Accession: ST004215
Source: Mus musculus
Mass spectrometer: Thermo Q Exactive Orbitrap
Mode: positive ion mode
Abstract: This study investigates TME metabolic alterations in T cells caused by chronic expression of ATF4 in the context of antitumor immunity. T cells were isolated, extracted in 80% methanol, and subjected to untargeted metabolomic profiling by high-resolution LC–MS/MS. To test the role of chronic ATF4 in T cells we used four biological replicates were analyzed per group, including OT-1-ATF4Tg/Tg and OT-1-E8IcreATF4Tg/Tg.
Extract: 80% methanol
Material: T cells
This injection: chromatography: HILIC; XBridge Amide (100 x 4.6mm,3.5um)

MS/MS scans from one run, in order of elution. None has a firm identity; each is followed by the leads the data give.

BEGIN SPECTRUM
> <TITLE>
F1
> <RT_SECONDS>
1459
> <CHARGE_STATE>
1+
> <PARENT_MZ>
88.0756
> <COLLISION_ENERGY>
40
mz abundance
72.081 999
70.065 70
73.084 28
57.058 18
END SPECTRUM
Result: Ion formula C4H10NO+; adduct and structure open. May be an in-source fragment.

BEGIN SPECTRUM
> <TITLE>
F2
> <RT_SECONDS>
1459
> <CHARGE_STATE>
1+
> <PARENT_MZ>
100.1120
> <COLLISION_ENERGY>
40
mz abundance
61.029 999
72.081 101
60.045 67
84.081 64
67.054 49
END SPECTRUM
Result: Tentative composition C6H14N+. Some main peaks are unassigned, so the spectrum may be mixed.

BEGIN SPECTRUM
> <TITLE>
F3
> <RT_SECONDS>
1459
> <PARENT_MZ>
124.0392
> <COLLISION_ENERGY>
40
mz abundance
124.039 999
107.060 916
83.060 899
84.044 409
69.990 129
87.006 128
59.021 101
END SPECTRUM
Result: Tentative composition C6H6NO2+. The spectrum may be mixed.

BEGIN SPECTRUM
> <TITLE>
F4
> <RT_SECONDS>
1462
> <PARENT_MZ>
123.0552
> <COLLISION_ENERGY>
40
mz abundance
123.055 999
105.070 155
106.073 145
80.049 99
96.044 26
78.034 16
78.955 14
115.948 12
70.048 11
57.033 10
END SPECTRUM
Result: Tentative composition C6H7N2O+.

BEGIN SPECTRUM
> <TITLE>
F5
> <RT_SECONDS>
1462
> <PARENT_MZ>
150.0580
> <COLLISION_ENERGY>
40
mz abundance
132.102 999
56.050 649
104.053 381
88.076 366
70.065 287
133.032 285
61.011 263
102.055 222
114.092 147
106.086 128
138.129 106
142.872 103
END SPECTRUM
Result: Ion formula C5H12NO2S+; adduct and structure open. The spectrum may be mixed.
Assigned peaks: 133.032 C5H9O2S+ loss of NH3; 106.086 C4H12NO2+ loss of CS; 104.053 C4H10NS+ loss of CH2O2; 102.055 C4H8NO2+ loss of CH4S; 88.076 C4H10NO+ loss of CH2OS; 70.065 C4H8N+ loss of CH4O2S; 61.011 C2H5S+ loss of C3H7NO2; 56.050 C3H6N+ loss of C2H6O2S

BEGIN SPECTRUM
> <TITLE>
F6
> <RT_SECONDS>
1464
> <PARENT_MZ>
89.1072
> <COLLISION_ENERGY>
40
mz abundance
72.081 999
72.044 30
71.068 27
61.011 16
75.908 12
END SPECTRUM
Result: [M+H]+ of C4H12N2; best candidate, uncertain: Putrescine, NCCCCN. Class: Organonitrogen compounds. The spectrum may be mixed.
Assigned peaks: 72.081 C4H10N+ loss of NH3
Structure candidates for C4H12N2 [M+H]+, most likely first: Putrescine, NCCCCN 0.67; not listed 0.33

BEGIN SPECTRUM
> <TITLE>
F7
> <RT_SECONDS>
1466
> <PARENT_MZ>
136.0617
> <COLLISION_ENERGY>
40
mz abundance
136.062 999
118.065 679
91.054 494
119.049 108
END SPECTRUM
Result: Tentative composition C5H6N5+. The spectrum may be mixed.

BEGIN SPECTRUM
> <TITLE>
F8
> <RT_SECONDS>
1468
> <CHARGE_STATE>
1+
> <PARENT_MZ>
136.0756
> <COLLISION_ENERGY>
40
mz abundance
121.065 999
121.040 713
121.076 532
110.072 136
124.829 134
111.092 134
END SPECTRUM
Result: Tentative composition C8H10NO+. Some main peaks are unassigned, so the spectrum may be mixed.

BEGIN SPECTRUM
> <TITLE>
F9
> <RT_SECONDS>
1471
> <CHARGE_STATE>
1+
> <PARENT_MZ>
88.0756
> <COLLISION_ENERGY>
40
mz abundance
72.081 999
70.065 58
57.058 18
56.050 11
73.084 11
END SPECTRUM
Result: Ion formula C4H10NO+; adduct and structure open. May be an in-source fragment.

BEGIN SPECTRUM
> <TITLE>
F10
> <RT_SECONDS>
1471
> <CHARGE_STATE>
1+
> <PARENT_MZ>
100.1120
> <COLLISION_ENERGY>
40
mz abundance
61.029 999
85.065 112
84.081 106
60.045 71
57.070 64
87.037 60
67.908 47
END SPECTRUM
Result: Tentative composition C6H14N+. Some main peaks are unassigned, so the spectrum may be mixed.

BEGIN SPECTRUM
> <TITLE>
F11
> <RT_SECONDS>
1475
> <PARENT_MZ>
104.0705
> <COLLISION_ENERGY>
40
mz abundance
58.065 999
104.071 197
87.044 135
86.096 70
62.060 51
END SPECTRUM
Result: Likely formula C4H9NO2 ([M+H]+, ion C4H10NO2+). Class: Carboxylic acids and derivatives.
Assigned peaks: 104.071 precursor; 87.044 C4H7O2+ loss of NH3; 62.060 C2H8NO+ loss of C2H2O; 58.065 C3H8N+ loss of CH2O2
Structure candidates for C4H9NO2 [M+H]+, most likely first: Dimethylglycine, CN(C)CC(=O)O 0.30; N-Ethylglycine, CCNCC(=O)O 0.03; not listed 0.67

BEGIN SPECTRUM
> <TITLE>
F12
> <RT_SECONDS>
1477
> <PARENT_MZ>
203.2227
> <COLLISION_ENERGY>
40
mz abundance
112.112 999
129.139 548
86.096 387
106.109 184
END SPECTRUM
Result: Likely formula C10H26N4 ([M+H]+, ion C10H27N4+). The spectrum may be mixed.

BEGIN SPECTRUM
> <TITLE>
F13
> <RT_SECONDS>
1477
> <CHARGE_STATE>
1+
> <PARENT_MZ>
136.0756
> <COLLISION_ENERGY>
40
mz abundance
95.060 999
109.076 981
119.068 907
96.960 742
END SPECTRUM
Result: Tentative composition C8H10NO+. Some main peaks are unassigned, so the spectrum may be mixed.

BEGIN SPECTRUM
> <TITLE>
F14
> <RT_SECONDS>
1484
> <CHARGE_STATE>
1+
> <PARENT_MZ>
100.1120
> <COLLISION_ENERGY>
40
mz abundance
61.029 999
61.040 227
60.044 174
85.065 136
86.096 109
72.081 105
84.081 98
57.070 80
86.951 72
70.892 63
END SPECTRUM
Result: Tentative composition C6H14N+. Some main peaks are unassigned, so the spectrum may be mixed.

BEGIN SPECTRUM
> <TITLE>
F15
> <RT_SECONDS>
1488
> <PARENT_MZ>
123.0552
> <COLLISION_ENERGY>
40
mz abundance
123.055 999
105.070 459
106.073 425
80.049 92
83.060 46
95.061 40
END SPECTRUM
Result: Tentative composition C6H7N2O+. The spectrum may be mixed.

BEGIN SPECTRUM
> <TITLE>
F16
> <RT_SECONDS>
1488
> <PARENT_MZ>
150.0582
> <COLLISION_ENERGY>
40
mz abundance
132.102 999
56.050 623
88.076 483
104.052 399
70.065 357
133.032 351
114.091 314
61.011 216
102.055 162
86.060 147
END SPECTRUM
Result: Ion formula C5H12NO2S+; adduct and structure open. The spectrum may be mixed.
Assigned peaks: 133.032 C5H9O2S+ loss of NH3; 104.052 C4H10NS+ loss of CH2O2; 102.055 C4H8NO2+ loss of CH4S; 88.076 C4H10NO+ loss of CH2OS; 86.060 C4H8NO+ loss of CH4OS; 70.065 C4H8N+ loss of CH4O2S; 61.011 C2H5S+ loss of C3H7NO2; 56.050 C3H6N+ loss of C2H6O2S

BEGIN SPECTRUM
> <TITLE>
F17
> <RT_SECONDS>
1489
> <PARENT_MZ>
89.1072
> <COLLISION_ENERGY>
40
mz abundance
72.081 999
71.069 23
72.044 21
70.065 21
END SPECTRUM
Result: [M+H]+ of C4H12N2; best candidate, uncertain: Putrescine, NCCCCN. Class: Organonitrogen compounds.
Assigned peaks: 72.081 C4H10N+ loss of NH3
Structure candidates for C4H12N2 [M+H]+, most likely first: Putrescine, NCCCCN 0.67; not listed 0.33

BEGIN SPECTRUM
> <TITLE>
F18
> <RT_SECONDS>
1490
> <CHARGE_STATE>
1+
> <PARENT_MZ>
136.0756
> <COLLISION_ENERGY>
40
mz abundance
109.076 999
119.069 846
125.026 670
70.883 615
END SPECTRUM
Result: Tentative composition C8H10NO+. Some main peaks are unassigned, so the spectrum may be mixed.

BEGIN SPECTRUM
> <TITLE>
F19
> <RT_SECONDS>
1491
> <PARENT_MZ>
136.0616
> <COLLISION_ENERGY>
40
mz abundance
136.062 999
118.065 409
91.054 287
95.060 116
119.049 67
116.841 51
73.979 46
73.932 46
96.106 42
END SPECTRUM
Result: Tentative composition C5H6N5+. The spectrum may be mixed.
